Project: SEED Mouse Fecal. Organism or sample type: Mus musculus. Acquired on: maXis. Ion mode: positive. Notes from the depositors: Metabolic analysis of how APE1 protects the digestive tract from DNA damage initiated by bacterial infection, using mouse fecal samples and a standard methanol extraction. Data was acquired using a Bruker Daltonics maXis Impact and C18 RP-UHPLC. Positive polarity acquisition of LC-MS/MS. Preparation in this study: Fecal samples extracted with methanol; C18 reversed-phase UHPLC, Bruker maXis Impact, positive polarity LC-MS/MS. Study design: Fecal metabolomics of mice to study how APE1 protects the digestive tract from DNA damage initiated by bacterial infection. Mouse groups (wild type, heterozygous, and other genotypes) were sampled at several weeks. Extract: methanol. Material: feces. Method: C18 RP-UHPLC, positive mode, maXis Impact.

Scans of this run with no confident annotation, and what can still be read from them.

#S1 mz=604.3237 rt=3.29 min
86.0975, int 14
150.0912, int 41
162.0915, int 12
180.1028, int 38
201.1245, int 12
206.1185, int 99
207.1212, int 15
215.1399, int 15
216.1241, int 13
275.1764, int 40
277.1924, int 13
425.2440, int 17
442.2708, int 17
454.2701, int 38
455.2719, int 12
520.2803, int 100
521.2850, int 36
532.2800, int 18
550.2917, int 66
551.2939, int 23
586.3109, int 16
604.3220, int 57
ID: Mass differences fit 3 H2O to 550.2917, C6H10O5 to 442.2708. By mass alone: 86.0975 C5H12N+. Tentative formulas, best first: C31H46N3O9+, score 0.18. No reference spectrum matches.

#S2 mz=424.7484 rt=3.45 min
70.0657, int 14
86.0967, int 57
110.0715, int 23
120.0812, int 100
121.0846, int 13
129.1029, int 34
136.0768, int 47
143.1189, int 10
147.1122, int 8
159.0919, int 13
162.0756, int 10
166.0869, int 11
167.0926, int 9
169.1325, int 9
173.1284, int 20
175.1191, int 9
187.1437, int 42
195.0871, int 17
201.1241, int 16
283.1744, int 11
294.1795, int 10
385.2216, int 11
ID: By mass alone: 159.0919 C10H11N2+, 143.1189 C7H15N2O+, 136.0768 C8H10NO+, 129.1029 C6H13N2O+, 120.0812 C8H10N+, 110.0715 C5H8N3+, 86.0967 C5H12N+, 70.0657 C4H8N+. Formula: undetermined. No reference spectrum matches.

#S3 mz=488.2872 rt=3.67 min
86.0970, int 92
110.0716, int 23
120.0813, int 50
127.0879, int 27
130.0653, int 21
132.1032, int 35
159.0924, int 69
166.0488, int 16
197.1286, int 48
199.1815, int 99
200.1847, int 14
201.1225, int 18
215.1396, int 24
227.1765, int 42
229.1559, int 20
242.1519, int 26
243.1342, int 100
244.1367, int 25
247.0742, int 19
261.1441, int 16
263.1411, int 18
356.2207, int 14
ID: By mass alone: 159.0924 C10H11N2+, 132.1032 C6H14NO2+, 130.0653 C9H8N+, 127.0879 C6H11N2O+, 120.0813 C8H10N+, 86.0970 C5H12N+. Formula: undetermined. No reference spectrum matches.
